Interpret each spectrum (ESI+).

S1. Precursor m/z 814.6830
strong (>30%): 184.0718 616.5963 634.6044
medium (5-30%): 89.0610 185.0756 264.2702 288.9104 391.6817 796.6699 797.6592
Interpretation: Mass differences fit NH3 to 797.6592, H2O to 796.6699. tR 7.3 min.

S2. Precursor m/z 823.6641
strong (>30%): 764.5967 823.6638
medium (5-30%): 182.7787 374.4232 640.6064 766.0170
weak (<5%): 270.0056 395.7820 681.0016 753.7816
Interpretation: A weak lead: SM 41:1;O2, C46H93N2O6P, [M+Na]+. Estimated probability 0.69. tR 7.3 min.

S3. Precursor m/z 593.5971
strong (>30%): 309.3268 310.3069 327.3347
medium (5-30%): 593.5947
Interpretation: Main product ions: 327.3347 C20H43N2O+, 310.3069 C20H40NO+, 309.3268 C20H41N2+. [M+H]+ of C38H76N2O2; a weak lead is CCCCCCCCCCCCCCCCCC(=O)NCCNC(=O)CCCCCCCCCCCCCCCCC or something close to it. Likely class: Fatty Acyls. Estimated probability 0.52. tR 7.4 min.
Ranked candidates for C38H76N2O2 [M+H]+: CCCCCCCCCCCCCCCCCC(=O)NCCNC(=O)CCCCCCCCCCCCCCCCC 0.43; none of these 0.57

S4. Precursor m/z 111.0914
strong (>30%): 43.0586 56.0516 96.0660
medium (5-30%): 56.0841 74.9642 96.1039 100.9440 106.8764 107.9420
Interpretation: Tentative composition C6H11N2+. Some main peaks are unassigned, so the spectrum may be mixed. tR 7.4 min.

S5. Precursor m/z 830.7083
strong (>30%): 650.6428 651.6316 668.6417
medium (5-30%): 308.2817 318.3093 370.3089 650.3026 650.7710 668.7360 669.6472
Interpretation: Main product ions: 651.6316 C42H83O4+, 650.6428 C42H84NO3+. Tentative composition C48H96NO9+. Estimated probability 0.61. tR 7.5 min.

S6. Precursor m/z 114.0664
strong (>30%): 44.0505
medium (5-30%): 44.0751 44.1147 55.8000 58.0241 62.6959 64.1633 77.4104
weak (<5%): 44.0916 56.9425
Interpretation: Likely formula C4H7N3O ([M+H]+, ion C4H8N3O+). Estimated probability 0.78. tR 7.6 min.
Ranked candidates for C4H7N3O [M+H]+: Creatinine, CN1CC(=O)NC1=N 0.48; none of these 0.52

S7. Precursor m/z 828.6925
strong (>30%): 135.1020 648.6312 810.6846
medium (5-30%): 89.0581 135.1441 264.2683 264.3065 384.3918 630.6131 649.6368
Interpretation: Peaks explained: 810.6846 C48H92NO8+, 648.6312 C42H82NO3+, 135.1020 C6H15O3+. Likely formula C48H93NO9 ([M+H]+, ion C48H94NO9+). Likely class: Sphingolipids. Estimated probability 0.81. tR 7.6 min.

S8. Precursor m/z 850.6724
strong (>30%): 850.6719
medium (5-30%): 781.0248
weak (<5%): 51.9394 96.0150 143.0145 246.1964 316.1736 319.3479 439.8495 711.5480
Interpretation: Tentative composition C48H93NNaO9+. Another ion of the same compound would help confirm this. tR 7.6 min.

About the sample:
Preparation in this study: Urine frozen at -80 C; analysed by Q-TOF LC-MS/MS in positive mode; pooled group samples injected at two volumes.
Method: Q-TOF LC-MS/MS positive mode
Run type: pooled QC
Project: Metabolomics Workbench ST000329 - GNPS - Minimal change disease and focal segmental sclerosis in urine
Accession: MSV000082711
